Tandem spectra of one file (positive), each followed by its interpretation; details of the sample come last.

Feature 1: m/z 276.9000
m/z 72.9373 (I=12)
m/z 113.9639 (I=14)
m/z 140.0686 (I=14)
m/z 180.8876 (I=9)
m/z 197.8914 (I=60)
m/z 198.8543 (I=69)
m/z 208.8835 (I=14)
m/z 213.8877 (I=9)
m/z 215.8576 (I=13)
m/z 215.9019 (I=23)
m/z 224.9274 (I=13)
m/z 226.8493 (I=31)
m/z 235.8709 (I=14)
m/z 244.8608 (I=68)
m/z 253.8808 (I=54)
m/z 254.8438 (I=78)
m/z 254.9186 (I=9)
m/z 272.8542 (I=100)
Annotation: Reads as inorganic or metal-containing ion. Estimated probability 0.80. Elutes at 6.0 min.

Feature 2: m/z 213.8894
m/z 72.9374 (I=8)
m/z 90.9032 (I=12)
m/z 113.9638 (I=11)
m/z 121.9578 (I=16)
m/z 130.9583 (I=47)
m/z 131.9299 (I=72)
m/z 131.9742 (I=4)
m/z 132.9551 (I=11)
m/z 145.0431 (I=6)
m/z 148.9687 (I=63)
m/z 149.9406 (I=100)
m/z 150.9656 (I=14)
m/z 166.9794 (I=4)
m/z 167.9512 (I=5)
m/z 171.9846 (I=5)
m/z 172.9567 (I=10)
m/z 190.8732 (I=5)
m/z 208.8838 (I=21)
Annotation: Reads as inorganic or metal-containing ion. Estimated probability 0.80. Elutes at 6.0 min.

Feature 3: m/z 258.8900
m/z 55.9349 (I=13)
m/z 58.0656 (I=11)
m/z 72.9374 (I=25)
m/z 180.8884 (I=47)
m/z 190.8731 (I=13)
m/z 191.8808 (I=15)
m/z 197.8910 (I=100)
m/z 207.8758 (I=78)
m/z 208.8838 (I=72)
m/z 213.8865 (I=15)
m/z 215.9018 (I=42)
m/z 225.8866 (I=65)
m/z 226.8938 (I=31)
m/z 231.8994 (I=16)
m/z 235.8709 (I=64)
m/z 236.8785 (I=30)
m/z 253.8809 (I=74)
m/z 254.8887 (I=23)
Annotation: Reads as inorganic or metal-containing ion. Estimated probability 0.80. Elutes at 6.1 min.

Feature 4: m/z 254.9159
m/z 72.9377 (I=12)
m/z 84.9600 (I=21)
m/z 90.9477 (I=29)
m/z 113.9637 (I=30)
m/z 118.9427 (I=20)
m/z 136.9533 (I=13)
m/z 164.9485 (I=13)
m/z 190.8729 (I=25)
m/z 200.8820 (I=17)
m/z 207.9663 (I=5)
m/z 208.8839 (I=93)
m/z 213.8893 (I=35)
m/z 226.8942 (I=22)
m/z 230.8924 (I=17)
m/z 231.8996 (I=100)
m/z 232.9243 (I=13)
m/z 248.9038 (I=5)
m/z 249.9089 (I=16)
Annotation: Reads as inorganic or metal-containing ion. Estimated probability 0.80. Elutes at 6.1 min.

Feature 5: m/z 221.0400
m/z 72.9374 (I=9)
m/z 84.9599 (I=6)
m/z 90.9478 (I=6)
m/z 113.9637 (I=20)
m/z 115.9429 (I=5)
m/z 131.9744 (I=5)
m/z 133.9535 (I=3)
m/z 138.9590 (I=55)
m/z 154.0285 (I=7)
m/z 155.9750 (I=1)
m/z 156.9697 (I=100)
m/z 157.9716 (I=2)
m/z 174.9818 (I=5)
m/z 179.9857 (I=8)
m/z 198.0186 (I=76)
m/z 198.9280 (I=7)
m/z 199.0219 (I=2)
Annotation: Reads as inorganic or metal-containing ion. Estimated probability 0.65. Elutes at 6.1 min.

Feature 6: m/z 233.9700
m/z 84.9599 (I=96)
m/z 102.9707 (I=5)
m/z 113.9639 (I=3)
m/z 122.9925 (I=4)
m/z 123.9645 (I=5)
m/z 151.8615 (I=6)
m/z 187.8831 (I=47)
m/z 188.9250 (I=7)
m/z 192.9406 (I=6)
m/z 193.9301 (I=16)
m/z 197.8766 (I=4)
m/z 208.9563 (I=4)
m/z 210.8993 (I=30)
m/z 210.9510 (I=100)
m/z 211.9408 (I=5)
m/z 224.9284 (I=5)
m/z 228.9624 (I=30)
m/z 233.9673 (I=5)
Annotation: Reads as inorganic or metal-containing ion. Estimated probability 0.80. Elutes at 6.1 min.

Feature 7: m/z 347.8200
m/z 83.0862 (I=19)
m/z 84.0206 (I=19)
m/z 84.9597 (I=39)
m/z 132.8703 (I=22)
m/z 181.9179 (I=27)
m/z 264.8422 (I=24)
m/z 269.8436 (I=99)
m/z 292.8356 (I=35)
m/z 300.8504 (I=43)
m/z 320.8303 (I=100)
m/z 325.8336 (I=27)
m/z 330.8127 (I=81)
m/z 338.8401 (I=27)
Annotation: Reads as inorganic or metal-containing ion. Estimated probability 0.80. Elutes at 6.2 min.

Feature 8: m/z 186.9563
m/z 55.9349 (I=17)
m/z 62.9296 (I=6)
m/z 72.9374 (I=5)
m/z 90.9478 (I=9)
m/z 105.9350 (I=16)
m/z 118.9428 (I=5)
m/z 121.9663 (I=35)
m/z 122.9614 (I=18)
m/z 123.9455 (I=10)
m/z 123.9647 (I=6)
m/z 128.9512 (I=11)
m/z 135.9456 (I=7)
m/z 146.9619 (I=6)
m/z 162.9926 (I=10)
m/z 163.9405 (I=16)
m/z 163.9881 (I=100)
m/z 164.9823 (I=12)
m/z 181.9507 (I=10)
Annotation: Reads as inorganic or metal-containing ion. Estimated probability 0.80. Elutes at 6.2 min.

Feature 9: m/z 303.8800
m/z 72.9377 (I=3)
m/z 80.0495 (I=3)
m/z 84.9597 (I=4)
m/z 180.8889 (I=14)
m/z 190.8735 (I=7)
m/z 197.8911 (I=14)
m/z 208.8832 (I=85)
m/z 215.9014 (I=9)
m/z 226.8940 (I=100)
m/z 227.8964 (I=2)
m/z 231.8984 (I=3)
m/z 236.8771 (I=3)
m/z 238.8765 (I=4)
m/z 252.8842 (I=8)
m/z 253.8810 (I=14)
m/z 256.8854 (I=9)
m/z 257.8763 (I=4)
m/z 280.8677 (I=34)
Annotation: Reads as inorganic or metal-containing ion. Estimated probability 0.80. Elutes at 6.2 min.

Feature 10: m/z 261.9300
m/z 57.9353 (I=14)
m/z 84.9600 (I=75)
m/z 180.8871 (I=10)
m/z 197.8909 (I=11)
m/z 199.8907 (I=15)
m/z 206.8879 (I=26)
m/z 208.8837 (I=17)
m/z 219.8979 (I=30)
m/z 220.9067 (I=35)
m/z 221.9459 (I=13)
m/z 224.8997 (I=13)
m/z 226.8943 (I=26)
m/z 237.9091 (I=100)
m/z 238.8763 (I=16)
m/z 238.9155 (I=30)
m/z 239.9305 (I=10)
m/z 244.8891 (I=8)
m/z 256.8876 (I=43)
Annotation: Reads as inorganic or metal-containing ion. Estimated probability 0.80. Elutes at 6.2 min.

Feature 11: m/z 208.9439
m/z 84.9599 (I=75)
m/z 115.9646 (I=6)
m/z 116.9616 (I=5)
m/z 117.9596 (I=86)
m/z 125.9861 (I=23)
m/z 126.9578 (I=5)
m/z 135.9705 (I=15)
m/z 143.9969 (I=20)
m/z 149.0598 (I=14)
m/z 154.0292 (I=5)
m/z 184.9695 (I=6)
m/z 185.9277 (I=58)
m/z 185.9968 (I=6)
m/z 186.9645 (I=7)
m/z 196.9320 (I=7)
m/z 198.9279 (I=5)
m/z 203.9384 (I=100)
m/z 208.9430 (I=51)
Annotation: Reads as inorganic or metal-containing ion. Estimated probability 0.80. Elutes at 6.3 min.

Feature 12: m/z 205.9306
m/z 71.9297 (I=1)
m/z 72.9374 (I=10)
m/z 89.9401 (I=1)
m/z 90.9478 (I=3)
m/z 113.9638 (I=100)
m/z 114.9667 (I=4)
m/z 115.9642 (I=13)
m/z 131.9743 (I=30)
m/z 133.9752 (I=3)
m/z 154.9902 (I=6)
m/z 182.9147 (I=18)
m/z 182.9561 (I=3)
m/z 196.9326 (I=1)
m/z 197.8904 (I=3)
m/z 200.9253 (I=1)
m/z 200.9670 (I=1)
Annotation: Reads as inorganic or metal-containing ion. Estimated probability 0.80. Elutes at 6.3 min.

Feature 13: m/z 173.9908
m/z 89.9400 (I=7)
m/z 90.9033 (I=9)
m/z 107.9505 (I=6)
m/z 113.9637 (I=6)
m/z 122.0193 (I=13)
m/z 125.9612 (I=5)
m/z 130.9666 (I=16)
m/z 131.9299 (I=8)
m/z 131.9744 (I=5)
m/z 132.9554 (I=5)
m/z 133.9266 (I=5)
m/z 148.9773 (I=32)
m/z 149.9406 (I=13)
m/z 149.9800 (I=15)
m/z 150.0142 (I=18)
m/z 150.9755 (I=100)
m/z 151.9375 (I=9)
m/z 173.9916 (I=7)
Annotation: Reads as inorganic or metal-containing ion. Estimated probability 0.80. Elutes at 6.3 min.

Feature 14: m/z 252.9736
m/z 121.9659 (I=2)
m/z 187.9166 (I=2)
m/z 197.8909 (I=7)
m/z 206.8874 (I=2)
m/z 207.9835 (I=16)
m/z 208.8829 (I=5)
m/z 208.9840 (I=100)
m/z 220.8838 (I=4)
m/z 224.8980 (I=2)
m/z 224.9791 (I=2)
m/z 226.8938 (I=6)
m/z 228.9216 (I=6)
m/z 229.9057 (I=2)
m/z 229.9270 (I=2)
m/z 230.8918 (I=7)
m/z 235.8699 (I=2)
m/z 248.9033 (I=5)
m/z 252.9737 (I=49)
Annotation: Reads as inorganic or metal-containing ion. Estimated probability 0.80. Elutes at 6.4 min.

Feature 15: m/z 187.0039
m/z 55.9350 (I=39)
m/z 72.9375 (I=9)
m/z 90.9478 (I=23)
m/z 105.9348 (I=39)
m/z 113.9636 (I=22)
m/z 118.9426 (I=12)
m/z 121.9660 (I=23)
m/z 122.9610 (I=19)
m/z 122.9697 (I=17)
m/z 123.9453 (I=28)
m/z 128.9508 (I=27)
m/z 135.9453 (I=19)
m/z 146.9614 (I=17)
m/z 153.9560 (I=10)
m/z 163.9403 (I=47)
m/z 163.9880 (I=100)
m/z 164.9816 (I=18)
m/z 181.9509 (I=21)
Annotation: Reads as inorganic or metal-containing ion. Estimated probability 0.80. Elutes at 6.4 min.

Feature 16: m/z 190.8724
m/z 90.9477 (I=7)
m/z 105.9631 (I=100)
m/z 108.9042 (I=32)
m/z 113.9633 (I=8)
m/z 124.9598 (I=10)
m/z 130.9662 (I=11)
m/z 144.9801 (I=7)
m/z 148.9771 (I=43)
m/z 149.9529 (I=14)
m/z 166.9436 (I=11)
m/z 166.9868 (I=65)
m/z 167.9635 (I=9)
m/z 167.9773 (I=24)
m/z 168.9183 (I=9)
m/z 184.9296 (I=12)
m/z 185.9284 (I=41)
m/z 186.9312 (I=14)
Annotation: Reads as inorganic or metal-containing ion. Estimated probability 0.65. Elutes at 6.5 min.

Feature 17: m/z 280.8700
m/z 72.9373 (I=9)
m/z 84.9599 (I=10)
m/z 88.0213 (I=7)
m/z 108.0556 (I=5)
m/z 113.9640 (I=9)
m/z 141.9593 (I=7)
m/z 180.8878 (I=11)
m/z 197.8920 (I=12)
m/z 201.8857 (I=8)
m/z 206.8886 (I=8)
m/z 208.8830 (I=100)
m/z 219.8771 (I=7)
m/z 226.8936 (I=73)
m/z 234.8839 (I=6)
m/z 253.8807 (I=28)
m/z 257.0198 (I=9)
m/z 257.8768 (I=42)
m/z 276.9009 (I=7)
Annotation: Reads as inorganic or metal-containing ion. Estimated probability 0.80. Elutes at 6.5 min.

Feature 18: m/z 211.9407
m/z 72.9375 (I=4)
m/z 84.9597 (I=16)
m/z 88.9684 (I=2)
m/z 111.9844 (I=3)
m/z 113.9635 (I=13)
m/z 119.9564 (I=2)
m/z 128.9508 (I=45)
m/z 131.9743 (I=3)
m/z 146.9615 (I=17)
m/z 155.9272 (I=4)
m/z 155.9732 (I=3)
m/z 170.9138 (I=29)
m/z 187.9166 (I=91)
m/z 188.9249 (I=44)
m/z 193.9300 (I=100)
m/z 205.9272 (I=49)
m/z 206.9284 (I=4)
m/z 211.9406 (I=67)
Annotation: Reads as inorganic or metal-containing ion. Estimated probability 0.80. Elutes at 6.5 min.

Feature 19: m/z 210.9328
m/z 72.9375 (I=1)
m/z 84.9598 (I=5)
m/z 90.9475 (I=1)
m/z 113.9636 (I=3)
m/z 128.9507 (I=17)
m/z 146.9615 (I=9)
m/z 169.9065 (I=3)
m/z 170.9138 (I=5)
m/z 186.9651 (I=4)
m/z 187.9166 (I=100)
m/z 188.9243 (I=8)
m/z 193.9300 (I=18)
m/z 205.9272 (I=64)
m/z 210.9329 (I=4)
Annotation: Reads as inorganic or metal-containing ion. Estimated probability 0.80. Elutes at 6.5 min.

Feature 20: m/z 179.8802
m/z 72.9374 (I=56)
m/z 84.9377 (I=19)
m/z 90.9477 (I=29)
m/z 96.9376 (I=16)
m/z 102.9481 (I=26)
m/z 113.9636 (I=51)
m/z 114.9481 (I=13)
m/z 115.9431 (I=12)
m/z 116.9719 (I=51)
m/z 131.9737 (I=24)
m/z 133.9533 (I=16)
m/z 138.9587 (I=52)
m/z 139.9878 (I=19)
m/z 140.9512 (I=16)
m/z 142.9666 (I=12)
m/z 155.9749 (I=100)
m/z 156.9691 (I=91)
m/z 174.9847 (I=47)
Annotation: Reads as inorganic or metal-containing ion. Estimated probability 0.80. Elutes at 6.6 min.

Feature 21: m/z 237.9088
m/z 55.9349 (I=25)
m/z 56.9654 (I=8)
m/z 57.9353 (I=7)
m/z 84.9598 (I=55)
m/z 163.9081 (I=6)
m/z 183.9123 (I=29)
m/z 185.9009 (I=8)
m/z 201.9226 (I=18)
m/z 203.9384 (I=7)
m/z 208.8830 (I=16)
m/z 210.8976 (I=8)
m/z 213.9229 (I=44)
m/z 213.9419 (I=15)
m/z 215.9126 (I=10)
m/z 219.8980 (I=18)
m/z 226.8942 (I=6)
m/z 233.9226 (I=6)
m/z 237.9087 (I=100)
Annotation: Reads as inorganic or metal-containing ion. Estimated probability 0.80. Elutes at 6.6 min.

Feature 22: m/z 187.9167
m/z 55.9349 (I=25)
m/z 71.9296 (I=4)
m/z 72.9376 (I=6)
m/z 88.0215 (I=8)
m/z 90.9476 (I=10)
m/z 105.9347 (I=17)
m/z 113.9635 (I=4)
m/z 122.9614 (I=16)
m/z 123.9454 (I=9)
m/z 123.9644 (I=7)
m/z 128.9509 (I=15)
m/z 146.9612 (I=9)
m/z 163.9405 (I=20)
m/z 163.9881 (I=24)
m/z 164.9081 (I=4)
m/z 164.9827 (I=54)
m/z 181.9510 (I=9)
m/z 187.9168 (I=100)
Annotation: Reads as inorganic or metal-containing ion. Estimated probability 0.80. Elutes at 6.6 min.

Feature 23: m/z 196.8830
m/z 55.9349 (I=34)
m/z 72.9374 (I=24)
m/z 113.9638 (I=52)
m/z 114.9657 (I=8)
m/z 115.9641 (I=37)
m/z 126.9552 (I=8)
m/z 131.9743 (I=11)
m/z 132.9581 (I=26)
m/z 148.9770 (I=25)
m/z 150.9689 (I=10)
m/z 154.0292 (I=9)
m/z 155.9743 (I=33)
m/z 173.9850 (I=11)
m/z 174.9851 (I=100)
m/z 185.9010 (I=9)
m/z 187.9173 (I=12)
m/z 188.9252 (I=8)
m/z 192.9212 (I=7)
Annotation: Reads as inorganic or metal-containing ion. Estimated probability 0.65. Elutes at 6.6 min.

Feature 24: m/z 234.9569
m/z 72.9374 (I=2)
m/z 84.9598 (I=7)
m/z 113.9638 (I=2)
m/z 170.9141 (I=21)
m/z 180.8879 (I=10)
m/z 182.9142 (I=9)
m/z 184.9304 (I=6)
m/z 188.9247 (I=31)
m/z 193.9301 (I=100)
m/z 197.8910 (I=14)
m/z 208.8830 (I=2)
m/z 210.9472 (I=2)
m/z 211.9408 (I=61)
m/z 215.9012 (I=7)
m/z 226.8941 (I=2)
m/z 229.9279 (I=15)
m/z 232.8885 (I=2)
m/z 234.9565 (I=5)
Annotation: Reads as inorganic or metal-containing ion. Estimated probability 0.80. Elutes at 6.6 min.

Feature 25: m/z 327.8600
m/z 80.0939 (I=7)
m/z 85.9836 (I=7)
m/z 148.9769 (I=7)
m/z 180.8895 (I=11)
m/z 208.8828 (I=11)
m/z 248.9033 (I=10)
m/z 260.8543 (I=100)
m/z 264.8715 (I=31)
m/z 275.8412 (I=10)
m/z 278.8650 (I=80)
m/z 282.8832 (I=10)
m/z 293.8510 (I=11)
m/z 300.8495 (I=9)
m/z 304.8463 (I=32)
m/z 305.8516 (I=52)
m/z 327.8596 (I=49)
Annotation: Reads as inorganic or metal-containing ion. Estimated probability 0.65. Elutes at 6.6 min.

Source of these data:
Acquired on: Q Exactive
Run type: blank
Dataset: ABX 3D Mouse Plates 22-28
Keywords: 3DMouse
Repository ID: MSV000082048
